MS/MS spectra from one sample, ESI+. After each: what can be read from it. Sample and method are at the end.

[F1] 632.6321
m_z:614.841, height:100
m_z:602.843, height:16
Composition C42H82NO2+; not identified further. This scan alone may not settle the call. Some main peaks are unassigned, so the spectrum may be mixed. RT = 3955 s

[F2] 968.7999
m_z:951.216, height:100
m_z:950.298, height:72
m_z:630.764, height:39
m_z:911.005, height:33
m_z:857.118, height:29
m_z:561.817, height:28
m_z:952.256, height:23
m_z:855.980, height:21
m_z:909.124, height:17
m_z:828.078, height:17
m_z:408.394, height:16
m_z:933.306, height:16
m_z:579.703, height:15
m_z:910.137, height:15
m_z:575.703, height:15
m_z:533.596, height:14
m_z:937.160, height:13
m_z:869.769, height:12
Best ion formula, uncertain: C57H111NO8P+. This scan alone may not settle the call. Some main peaks are unassigned, so the spectrum may be mixed. RT = 3919 s

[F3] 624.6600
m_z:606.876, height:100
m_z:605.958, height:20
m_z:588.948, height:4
Likely inorganic or metal-containing ion. This scan alone may not settle the call. RT = 3915 s

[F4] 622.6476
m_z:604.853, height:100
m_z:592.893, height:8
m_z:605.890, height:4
Best ion formula, uncertain: C41H84NO2+. RT = 3947 s

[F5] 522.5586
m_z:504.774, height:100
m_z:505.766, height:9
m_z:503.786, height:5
Composition C35H72NO+; not identified further. This scan alone may not settle the call. RT = 3918 s

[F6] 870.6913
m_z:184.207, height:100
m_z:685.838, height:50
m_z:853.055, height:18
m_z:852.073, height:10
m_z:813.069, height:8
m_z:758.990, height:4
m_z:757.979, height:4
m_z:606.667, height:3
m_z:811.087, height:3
Best ion formula, uncertain: C50H97NO8P+. RT = 3936 s.
Peak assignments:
  184.207 C12H26N+

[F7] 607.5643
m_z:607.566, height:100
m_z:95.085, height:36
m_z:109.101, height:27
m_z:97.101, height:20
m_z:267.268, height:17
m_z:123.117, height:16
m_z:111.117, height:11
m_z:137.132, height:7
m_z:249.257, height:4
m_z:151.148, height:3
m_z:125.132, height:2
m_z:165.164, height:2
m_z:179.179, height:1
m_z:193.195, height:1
Composition C39H75O4+; not identified further. Class: Glycerolipids. RT = 3936 s.
Peak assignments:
  95.085 C7H11+
  97.101 C7H13+
  109.101 C8H13+
  111.117 C8H15+
  123.117 C9H15+
  125.132 C9H17+
  137.132 C10H17+
  151.148 C11H19+
  165.164 C12H21+
  249.257 C18H33+
  267.268 C18H35O+
  607.566 C39H75O4+ (precursor)

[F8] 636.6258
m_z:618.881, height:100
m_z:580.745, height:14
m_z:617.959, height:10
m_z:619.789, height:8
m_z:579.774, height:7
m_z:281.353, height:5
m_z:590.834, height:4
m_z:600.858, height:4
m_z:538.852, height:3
Best ion formula, uncertain: C41H82NO3+. This scan alone may not settle the call. RT = 3909 s

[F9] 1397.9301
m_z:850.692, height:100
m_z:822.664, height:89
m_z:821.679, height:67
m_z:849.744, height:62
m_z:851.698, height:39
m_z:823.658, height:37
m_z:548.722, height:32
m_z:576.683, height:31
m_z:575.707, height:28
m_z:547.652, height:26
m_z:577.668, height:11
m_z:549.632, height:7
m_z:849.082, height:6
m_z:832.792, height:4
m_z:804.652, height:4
Best ion formula, uncertain: C75H138NaO17P2+. What was isolated is the M+2 isotope of that ion. RT = 3908 s

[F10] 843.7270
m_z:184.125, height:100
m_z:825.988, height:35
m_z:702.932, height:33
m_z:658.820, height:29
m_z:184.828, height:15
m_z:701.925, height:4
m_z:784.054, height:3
Best ion formula, uncertain: C49H100N2O6P+. This scan alone may not settle the call. Some main peaks are unassigned, so the spectrum may be mixed. RT = 3915 s

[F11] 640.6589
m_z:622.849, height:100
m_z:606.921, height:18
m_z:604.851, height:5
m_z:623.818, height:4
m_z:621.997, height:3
Best ion formula, uncertain: C41H86NO3+. This scan alone may not settle the call. Some main peaks are unassigned, so the spectrum may be mixed. RT = 3914 s

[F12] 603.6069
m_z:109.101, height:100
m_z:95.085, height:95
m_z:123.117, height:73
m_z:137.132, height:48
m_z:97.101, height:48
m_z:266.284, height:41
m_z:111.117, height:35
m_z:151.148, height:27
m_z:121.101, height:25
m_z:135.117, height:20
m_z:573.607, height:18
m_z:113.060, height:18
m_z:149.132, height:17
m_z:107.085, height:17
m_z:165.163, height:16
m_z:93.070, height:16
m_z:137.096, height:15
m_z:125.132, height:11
Formula candidates: C41H79O2+, score 0.53. Under C41H79O2+: peaks explained: 165.163 C12H21+, 151.148 C11H19+, 149.132 C11H17+, 137.132 C10H17+, 137.096 C9H13O+, 135.117 C10H15+, 125.132 C9H17+, 123.117 C9H15+, 121.101 C9H13+, 113.060 C6H9O2+, 111.117 C8H15+, 109.101 C8H13+, 107.085 C8H11+, 97.101 C7H13+, 95.085 C7H11+, 93.070 C7H9+. RT = 3948 s

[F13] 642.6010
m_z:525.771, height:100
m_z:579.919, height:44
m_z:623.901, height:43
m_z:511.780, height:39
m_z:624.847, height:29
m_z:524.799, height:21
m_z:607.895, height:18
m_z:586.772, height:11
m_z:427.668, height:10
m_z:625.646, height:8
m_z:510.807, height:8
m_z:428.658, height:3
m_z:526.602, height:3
Best ion formula, uncertain: C39H80NO5+. Some main peaks are unassigned, so the spectrum may be mixed. RT = 3936 s

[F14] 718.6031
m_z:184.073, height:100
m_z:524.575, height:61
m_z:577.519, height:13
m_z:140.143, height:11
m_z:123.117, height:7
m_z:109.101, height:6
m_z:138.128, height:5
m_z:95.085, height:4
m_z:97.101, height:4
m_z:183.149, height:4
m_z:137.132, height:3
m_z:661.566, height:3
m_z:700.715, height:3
Small ions: 140.143 C9H18N+, 138.128 C9H16N+, 123.117 C9H15+, 109.101 C8H13+. RT = 3948 s

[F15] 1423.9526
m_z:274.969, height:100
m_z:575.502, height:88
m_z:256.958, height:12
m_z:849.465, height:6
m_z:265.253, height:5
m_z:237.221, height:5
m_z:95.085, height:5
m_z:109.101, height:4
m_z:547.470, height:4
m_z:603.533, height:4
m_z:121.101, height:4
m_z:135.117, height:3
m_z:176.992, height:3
A weak lead: CL 68:4, C77H142O17P2, [M+Na]+. RT = 3954 s.
Peak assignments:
  95.085 C7H11+
  109.101 C8H13+
  237.221 C16H29O+
  256.958 C3H8NaO8P2+
  265.253 C18H33O+
  274.969 C3H10NaO9P2+

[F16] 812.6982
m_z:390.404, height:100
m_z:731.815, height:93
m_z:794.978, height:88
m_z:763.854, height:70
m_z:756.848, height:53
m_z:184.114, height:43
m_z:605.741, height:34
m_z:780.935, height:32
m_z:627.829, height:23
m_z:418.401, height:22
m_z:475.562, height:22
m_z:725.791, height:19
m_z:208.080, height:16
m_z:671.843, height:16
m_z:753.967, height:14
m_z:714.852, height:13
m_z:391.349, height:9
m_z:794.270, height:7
Composition C48H94NO8+; not identified further. This scan alone may not settle the call. Some main peaks are unassigned, so the spectrum may be mixed. RT = 3911 s

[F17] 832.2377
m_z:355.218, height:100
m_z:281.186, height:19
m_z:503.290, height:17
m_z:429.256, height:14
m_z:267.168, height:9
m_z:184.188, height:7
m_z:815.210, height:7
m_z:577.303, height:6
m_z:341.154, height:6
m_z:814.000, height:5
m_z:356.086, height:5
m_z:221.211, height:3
Likely siloxane background ion. This scan alone may not settle the call. RT = 3923 s

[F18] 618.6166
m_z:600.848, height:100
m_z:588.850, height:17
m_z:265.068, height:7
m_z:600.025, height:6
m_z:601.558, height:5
Composition C41H80NO2+; not identified further. This scan alone may not settle the call. Some main peaks are unassigned, so the spectrum may be mixed. RT = 3907 s

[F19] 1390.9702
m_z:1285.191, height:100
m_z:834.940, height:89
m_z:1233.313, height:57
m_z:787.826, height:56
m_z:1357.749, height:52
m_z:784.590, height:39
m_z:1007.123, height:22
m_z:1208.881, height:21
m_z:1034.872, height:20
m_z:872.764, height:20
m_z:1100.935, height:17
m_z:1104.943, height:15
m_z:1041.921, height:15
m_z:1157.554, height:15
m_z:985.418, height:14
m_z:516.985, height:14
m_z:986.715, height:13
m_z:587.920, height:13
Best ion formula, uncertain: C75H142NO17P2+. Some main peaks are unassigned, so the spectrum may be mixed. RT = 3933 s

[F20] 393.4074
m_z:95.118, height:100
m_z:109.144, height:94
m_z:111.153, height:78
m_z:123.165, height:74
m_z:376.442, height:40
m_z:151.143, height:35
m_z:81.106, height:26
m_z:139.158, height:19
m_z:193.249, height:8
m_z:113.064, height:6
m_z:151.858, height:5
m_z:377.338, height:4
Composition C27H53O+; not identified further. This scan alone may not settle the call. Some main peaks are unassigned, so the spectrum may be mixed. RT = 3928 s

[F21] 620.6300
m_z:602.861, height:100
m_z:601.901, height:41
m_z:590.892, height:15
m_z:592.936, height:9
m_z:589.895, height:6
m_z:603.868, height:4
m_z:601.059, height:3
Likely inorganic or metal-containing ion. This scan alone may not settle the call. RT = 3916 s

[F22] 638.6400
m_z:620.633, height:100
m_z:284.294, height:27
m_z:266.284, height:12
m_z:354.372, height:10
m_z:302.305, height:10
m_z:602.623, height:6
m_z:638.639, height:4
Likely the lipid Cer 41:0;O2 (C41H83NO3, [M+H]+). RT = 3945 s.
Peak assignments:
  266.284 C18H36N+
  284.294 C18H38NO+
  302.305 C18H40NO2+
  354.372 C23H48NO+
  602.623 C41H80NO+
  620.633 C41H82NO2+
  638.639 C41H84NO3+ (precursor)

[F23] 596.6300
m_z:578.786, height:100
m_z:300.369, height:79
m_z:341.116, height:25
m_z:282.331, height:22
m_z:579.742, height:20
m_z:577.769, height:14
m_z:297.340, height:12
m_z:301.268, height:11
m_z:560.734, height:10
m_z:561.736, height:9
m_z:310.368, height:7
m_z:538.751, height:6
Likely inorganic or metal-containing ion. This scan alone may not settle the call. RT = 3938 s

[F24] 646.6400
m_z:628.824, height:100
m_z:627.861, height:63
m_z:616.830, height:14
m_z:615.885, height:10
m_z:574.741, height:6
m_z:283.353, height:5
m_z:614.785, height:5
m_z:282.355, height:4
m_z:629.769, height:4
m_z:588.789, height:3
Likely inorganic or metal-containing ion. This scan alone may not settle the call. RT = 3913 s

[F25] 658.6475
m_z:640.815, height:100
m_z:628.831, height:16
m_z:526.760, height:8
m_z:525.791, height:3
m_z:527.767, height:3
Likely inorganic or metal-containing ion. RT = 3951 s

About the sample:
Organism or sample type: Homo sapiens
Acquired on: LTQ Orbitrap Velos
Study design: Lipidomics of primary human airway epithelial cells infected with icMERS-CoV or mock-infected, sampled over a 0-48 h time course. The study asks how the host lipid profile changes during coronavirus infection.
Treatment: icMERS-CoV infection
Method: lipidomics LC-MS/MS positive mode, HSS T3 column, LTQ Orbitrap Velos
Time: 48 h
Material: primary human airway epithelial cells
Dataset: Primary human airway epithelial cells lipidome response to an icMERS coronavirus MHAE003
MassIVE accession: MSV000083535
